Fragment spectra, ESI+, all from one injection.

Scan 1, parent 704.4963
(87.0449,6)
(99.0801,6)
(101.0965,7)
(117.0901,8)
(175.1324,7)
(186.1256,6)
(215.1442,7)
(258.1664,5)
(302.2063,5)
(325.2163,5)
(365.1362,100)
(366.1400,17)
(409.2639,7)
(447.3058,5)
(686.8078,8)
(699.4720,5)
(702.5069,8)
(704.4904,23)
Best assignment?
By mass alone: 101.0965 C6H13O+, 99.0801 C6H11O+. It comes off at 10.4 min.

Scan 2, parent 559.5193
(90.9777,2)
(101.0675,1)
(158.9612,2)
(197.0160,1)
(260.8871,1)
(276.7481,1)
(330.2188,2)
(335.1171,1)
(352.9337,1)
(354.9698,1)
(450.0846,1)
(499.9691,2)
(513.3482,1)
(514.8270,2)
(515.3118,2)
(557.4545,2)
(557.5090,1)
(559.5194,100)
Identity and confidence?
The ion is C34H68N2NaO2+. This ion alone may not settle the call. It comes off at 10.4 min.

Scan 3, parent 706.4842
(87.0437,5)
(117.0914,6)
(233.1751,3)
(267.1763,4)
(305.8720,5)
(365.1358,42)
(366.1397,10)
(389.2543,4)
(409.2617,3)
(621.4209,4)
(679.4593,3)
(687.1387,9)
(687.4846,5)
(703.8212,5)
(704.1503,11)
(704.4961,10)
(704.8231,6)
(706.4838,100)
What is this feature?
By mass alone: 117.0914 C6H13O2+, 87.0437 C4H7O2+. It comes off at 10.4 min.

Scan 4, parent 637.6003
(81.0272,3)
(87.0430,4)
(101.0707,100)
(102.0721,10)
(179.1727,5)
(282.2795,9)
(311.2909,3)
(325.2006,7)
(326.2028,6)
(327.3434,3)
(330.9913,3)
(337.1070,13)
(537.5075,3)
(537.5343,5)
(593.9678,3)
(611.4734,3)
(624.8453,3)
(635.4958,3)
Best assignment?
Likely inorganic or metal-containing ion. This scan alone may not settle the call. Estimated probability 0.78. It comes off at 10.5 min.

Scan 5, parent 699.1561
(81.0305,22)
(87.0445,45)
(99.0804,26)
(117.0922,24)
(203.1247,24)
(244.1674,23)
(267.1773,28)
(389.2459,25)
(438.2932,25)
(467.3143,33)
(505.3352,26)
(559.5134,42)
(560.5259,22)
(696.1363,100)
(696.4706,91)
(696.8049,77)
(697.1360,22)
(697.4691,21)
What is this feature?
By mass alone: 99.0804 C6H11O+, 87.0445 C4H7O2+. It comes off at 10.5 min.

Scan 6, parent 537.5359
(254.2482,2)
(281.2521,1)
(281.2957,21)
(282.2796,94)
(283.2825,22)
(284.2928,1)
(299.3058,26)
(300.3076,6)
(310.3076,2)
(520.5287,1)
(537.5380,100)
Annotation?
Formula candidates: C34H69N2O2+ 0.72. If right, neutral C34H68N2O2, [M+H]+. Assuming C34H69N2O2+: assigned ions: 299.3058 C18H39N2O+, 282.2796 C18H36NO+, 281.2957 C18H37N2+. It comes off at 10.5 min.

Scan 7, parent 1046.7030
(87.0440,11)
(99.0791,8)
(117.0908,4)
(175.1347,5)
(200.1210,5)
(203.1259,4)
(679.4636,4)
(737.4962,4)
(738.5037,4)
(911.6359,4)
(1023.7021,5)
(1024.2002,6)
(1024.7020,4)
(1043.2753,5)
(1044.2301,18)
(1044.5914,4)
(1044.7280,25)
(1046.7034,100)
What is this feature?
By mass alone: 117.0908 C6H13O2+, 87.0440 C4H7O2+. It comes off at 10.5 min.

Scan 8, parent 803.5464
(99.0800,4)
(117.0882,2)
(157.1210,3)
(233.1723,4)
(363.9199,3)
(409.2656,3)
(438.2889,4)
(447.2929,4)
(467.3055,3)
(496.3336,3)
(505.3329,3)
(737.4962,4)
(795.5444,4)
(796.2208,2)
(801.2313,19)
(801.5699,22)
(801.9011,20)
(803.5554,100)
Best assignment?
By mass alone: 99.0800 C6H11O+. It comes off at 10.6 min.

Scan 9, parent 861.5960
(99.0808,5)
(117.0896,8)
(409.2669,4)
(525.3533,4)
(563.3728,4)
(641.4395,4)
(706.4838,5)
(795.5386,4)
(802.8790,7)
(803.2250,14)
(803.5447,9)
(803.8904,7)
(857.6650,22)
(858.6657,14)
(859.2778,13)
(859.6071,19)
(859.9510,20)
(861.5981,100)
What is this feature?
By mass alone: 99.0808 C6H11O+. It comes off at 10.6 min.

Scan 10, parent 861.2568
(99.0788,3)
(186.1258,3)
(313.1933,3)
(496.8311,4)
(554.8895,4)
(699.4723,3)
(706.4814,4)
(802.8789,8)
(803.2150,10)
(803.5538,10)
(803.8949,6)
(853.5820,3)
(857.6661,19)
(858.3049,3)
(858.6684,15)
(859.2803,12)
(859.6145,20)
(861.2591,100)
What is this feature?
No confident match or formula. It comes off at 10.6 min.

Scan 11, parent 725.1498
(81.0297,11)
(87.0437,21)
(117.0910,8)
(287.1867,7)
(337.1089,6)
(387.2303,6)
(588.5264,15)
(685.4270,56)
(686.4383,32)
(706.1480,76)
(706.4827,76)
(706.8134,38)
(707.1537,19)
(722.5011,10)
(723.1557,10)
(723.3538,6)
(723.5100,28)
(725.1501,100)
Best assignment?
By mass alone: 117.0910 C6H13O2+, 87.0437 C4H7O2+. It comes off at 10.6 min.

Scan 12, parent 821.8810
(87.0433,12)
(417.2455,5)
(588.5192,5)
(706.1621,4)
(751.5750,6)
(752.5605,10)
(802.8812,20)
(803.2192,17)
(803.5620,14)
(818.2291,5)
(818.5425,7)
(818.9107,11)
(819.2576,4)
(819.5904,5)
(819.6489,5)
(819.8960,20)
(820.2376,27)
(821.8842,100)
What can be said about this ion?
By mass alone: 87.0433 C4H7O2+. It comes off at 10.6 min.

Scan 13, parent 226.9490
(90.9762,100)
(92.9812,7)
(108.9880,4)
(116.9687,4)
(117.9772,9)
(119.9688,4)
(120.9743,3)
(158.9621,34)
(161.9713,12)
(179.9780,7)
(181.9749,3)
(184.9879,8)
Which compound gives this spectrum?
Likely inorganic or metal-containing ion. This scan alone may not settle the call. Estimated probability 0.74. It comes off at 10.7 min.

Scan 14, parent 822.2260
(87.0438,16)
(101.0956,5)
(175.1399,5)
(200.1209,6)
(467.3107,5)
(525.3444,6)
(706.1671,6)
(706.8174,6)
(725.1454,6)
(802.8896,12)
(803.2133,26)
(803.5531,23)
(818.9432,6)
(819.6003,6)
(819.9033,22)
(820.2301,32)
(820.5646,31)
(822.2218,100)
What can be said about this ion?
By mass alone: 101.0956 C6H13O+, 87.0438 C4H7O2+. It comes off at 10.7 min.

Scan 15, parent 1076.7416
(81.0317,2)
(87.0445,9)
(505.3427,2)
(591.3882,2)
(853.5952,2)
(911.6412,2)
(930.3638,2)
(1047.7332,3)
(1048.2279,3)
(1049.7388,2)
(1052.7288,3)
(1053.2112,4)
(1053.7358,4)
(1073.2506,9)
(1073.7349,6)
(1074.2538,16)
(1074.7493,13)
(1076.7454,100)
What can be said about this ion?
By mass alone: 87.0445 C4H7O2+. It comes off at 10.8 min.

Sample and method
Source: Homo sapiens
Acquired on: maXis
Study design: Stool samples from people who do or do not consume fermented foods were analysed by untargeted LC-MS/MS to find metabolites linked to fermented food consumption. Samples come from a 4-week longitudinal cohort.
Material: feces
Project: Danone fermentation study
Keywords: fecal, fermentation, fermented foods
MassIVE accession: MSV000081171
